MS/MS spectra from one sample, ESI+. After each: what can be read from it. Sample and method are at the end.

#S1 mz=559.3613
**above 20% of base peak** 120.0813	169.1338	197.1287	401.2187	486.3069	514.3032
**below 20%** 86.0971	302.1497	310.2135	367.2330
Ion formula probably C29H47N6O5+. Class: Carboxylic acids and derivatives. Confidence 0.56. RT 272 s.
Assigned peaks: 514.3032: C27H40N5O5+ loss of C2H7N; 401.2187: C21H29N4O4+; 310.2135: C16H28N3O3+; 302.1497: C14H18N6O2+•; 197.1287: C10H17N2O2+; 169.1338: C9H17N2O+; 120.0813: C8H10N+; 86.0971: C5H12N+

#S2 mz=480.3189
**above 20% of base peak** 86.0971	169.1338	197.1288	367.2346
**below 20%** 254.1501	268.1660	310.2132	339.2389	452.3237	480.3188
Ion formula probably C24H42N5O5+. Class: Carboxylic acids and derivatives. Confidence 0.89. RT 264 s.
Assigned peaks: 480.3188: C24H42N5O5+ precursor; 452.3237: C23H42N5O4+ loss of CO; 367.2346: C18H31N4O4+; 310.2132: C16H28N3O3+; 268.1660: C13H22N3O3+; 254.1501: C12H20N3O3+; 197.1288: C10H17N2O2+; 169.1338: C9H17N2O+; 86.0971: C5H12N+

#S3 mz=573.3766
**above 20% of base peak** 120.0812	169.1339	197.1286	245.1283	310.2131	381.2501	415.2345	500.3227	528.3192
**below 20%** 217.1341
Ion formula probably C30H49N6O5+. Class: Carboxylic acids and derivatives. Confidence 0.61. RT 281 s.
Assigned peaks: 528.3192: C28H42N5O5+ loss of C2H7N; 415.2345: C22H31N4O4+; 381.2501: C19H33N4O4+; 310.2131: C16H28N3O3+; 245.1283: C12H15N5O+•; 217.1341: C13H17N2O+; 197.1286: C10H17N2O2+; 169.1339: C9H17N2O+; 120.0812: C8H10N+

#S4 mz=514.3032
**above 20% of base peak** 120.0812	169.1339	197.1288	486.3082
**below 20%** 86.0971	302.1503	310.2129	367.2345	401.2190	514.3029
Ion C27H40N5O5+, likely [M+H]+ of C27H39N5O5; structure open. Confidence 0.81. RT 272 s.
Assigned peaks: 514.3029: C27H40N5O5+ precursor; 486.3082: C26H40N5O4+ loss of CO; 401.2190: C21H29N4O4+; 367.2345: C18H31N4O4+; 310.2129: C16H28N3O3+; 302.1503: C16H20N3O3+; 197.1288: C10H17N2O2+; 169.1339: C9H17N2O+; 120.0812: C8H10N+; 86.0971: C5H12N+

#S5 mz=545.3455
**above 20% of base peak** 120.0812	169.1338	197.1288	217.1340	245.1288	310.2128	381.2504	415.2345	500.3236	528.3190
Ion C28H45N6O5+, likely [M+H]+ of C28H44N6O5; structure open. Class: Carboxylic acids and derivatives. Confidence 0.73. RT 281 s.
Assigned peaks: 528.3190: C28H42N5O5+ loss of NH3; 500.3236: C27H42N5O4+ loss of CH3NO; 415.2345: C22H31N4O4+; 381.2504: C19H33N4O4+; 310.2128: C14H26N6O2+•; 245.1288: C14H17N2O2+; 217.1340: C13H17N2O+; 197.1288: C10H17N2O2+; 169.1338: C9H17N2O+; 120.0812: C8H10N+

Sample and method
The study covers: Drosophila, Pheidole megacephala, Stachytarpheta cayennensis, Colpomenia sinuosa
MS platform: Q Exactive
Method: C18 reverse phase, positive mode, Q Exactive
Extract: methanol-water (7:3)
Latitude and longitude as deposited: 21.64 N, 158.06 W
Project: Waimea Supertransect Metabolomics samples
